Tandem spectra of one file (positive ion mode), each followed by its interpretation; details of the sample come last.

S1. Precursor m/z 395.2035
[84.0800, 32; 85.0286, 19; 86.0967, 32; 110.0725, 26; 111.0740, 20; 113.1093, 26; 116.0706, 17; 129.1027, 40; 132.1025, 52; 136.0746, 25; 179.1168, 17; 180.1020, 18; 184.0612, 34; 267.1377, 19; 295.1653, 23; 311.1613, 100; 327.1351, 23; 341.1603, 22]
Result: Likely formula C16H30N2O9 ([M+H]+, ion C16H31N2O9+). This scan alone may not settle the call. tR 85 s.

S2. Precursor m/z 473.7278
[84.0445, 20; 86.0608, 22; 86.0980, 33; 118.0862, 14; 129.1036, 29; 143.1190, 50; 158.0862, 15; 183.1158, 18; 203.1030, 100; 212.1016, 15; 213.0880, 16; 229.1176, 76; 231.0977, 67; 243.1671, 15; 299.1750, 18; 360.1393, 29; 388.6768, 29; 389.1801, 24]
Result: By mass alone: 143.1190 C7H15N2O+, 129.1036 C6H13N2O+, 118.0862 C5H12NO2+, 86.0608 C4H8NO+, 84.0445 C4H6NO+. Commonly read as 84.0445 (glutamate or glutamine fragment), though other structures fit. No confident formula. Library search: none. tR 90 s.

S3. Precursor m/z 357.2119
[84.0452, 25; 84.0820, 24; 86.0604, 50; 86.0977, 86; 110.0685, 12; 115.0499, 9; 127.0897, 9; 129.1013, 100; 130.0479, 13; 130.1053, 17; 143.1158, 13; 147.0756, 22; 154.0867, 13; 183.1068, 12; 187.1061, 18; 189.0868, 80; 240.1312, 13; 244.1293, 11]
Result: Ion formula C16H29N4O5+; adduct and structure open. This scan alone may not settle the call. tR 91 s.

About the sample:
Species: Flavonifractor plautii
Mass spectrometer: maXis
Run details: medium: reinforced clostridial medium with bile salts; material: bacterial culture; time: 72 h anaerobic incubation; strain: Clostridium orbiscindens 1_3_50AFAA; method: polar C18 reverse phase, positive ESI, maXis Q-ToF; extract: methanol
Title: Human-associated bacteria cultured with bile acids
